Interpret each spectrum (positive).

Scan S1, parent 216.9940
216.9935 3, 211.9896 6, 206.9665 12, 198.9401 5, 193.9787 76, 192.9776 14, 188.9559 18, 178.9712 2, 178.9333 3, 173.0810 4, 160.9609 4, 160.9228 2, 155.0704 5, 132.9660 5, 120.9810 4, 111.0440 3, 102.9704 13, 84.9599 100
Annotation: Likely inorganic or metal-containing ion. (p = 0.80). tR 0.6 min.

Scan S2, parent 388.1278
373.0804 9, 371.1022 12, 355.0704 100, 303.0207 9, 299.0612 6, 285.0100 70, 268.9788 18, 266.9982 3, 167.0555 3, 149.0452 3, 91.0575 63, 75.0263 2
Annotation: Likely siloxane background ion. (p = 0.95). tR 0.2 min.

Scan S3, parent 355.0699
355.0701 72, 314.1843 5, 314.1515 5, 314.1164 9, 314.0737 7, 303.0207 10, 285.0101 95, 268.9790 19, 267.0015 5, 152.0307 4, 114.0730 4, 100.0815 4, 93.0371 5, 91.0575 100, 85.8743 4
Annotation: Likely siloxane background ion. (p = 0.95). tR 0.2 min.

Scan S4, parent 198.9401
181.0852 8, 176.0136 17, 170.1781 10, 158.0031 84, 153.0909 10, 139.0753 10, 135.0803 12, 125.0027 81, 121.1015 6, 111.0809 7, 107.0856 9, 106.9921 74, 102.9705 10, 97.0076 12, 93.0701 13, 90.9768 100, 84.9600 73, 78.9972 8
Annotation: Likely inorganic or metal-containing ion. A better scan would help confirm this. (p = 0.78). tR 0.6 min.

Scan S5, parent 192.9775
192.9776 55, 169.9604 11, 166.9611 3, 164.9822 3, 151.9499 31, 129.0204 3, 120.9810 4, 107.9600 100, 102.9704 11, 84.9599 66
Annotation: Probably not a sample metabolite as such: calcium adduct ion, CaC3H4N3O3Na+. (p = 0.76). tR 0.6 min.

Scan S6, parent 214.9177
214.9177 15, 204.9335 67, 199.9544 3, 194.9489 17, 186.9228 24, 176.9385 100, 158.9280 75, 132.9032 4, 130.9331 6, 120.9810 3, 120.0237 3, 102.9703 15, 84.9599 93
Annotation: Likely inorganic or metal-containing ion. (p = 0.80). tR 0.6 min.

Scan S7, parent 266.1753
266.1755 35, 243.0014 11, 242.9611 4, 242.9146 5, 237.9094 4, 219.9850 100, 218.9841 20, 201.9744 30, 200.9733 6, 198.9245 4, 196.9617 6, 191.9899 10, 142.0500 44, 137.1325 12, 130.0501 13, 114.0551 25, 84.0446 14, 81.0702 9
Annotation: Likely formula C15H23NO3 ([M+H]+, ion C15H24NO3+). Much of the strong signal is not assigned to this ion. tR 0.5 min.

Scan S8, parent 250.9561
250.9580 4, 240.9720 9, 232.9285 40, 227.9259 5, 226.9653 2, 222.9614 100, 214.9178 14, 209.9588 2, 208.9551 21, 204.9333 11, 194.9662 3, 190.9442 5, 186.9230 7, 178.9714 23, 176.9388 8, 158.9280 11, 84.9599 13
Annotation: Likely inorganic or metal-containing ion. (p = 0.80). tR 0.6 min.

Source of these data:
Instrument: Q Exactive
Material: 7'-COOH-L-NGG
Method: Q Exactive
Run type: standard
Study: 220420 PcuspJA EnvMetabOrbi
Tags: Ocean
